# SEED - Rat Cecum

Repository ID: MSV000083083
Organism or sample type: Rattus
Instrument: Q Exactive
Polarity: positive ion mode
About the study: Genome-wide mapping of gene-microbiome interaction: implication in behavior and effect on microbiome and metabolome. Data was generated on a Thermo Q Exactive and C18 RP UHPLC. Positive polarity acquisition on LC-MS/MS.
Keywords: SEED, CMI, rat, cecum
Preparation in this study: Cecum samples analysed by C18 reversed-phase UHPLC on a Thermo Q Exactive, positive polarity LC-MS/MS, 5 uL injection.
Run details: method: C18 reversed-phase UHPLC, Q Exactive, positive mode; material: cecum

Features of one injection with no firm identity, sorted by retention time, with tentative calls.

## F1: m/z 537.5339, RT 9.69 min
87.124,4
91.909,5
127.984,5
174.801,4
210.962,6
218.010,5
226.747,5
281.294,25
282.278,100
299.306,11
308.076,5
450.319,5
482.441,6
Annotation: Likely N-[2-(hexadecanoylamino)ethyl]hexadecanamide, CCCCCCCCCCCCCCCC(=O)NCCNC(=O)CCCCCCCCCCCCCCC or a close isomer (C34H68N2O2, [M+H]+). Class: Fatty Acyls. (p = 0.70).
Chance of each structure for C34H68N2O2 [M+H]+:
N-[2-(hexadecanoylamino)ethyl]hexadecanamide, CCCCCCCCCCCCCCCC(=O)NCCNC(=O)CCCCCCCCCCCCCCC, p=70%
2-hexyl-N-[2-(2-hexyldecanoylamino)ethyl]decanamide, CCCCCCCCC(CCCCCC)C(=O)NCCNC(=O)C(CCCCCC)CCCCCCCC, p=4%
none of these, p=26%
Annotated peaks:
281.294: C18H37N2+
282.278: C18H36NO+
299.306: C18H39N2O+

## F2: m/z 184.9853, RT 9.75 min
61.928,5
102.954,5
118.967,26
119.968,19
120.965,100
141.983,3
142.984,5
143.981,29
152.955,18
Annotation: Likely inorganic or metal-containing ion. (p = 0.80)

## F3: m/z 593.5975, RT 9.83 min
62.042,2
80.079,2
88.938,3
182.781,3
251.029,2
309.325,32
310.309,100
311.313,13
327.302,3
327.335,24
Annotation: Likely CCCCCCCCCCCCCCCCCC(=O)NCCNC(=O)CCCCCCCCCCCCCCCCC or a close isomer (C38H76N2O2, [M+H]+). Class: Fatty Acyls. (p = 0.75).
Chance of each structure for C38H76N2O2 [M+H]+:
CCCCCCCCCCCCCCCCCC(=O)NCCNC(=O)CCCCCCCCCCCCCCCCC, p=75%
none of these, p=25%
Annotated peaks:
309.325: C20H41N2+
310.309: C20H40NO+
327.335: C20H43N2O+

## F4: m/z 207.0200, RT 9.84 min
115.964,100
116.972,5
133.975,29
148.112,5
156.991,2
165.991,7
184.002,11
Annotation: Likely inorganic or metal-containing ion. This scan alone may not settle the call. (p = 0.78)

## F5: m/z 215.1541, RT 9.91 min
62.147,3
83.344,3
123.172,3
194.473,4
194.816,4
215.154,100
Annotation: Best ion formula, uncertain: C14H19N2+. Another ion of the same compound would help confirm this.

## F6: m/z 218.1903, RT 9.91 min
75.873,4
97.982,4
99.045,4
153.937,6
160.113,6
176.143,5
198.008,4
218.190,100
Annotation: Composition C15H24N+; not identified further. This scan alone may not settle the call.

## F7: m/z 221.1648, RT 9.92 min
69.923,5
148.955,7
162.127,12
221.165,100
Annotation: Ion C13H21N2O+, likely [M+H]+ of C13H20N2O; structure open.

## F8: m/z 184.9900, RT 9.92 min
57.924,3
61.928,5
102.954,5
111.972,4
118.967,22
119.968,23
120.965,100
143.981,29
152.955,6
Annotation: Likely inorganic or metal-containing ion. (p = 0.80)

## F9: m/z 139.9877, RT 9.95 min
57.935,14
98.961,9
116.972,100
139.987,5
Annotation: Likely inorganic or metal-containing ion. (p = 0.80)

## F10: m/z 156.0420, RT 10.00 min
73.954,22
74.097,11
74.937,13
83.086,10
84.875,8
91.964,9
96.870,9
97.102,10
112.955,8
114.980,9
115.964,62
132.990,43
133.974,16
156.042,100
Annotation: Likely inorganic or metal-containing ion. (p = 0.80)

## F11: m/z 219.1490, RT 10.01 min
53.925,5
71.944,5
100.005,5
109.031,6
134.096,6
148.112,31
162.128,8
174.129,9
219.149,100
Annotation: Ion C13H19N2O+, likely [M+H]+ of C13H18N2O; structure open. (p = 0.84).
Annotated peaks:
134.096: C9H12N+ (C4H7NO lost)
148.112: C10H14N+ (C3H5NO lost)
162.128: C11H16N+ (C2H3NO lost)
219.149: precursor

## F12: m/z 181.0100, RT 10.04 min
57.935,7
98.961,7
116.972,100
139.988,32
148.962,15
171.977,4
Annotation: Likely inorganic or metal-containing ion. (p = 0.80)

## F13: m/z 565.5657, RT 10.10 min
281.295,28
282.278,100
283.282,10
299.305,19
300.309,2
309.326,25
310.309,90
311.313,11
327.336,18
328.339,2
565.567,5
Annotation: Likely N-[2-(hexadecanoylamino)ethyl]octadecanamide, CCCCCCCCCCCCCCCCCC(=O)NCCNC(=O)CCCCCCCCCCCCCCC or a close isomer (C36H72N2O2, [M+H]+). Class: Fatty Acyls. (p = 0.73).
Chance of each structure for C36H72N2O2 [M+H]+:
N-[2-(hexadecanoylamino)ethyl]octadecanamide, CCCCCCCCCCCCCCCCCC(=O)NCCNC(=O)CCCCCCCCCCCCCCC, p=73%
none of these, p=27%
Annotated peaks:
281.295: C18H37N2+
282.278: C18H36NO+
299.305: C18H39N2O+
309.326: C20H41N2+
310.309: C20H40NO+
327.336: C20H43N2O+
565.567: precursor

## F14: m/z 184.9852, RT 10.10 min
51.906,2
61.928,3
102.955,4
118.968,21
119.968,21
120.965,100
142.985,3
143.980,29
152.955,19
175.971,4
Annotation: Likely inorganic or metal-containing ion. (p = 0.80)

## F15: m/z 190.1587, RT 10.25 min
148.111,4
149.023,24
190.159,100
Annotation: Composition C13H20N+; not identified further. This scan alone may not settle the call.
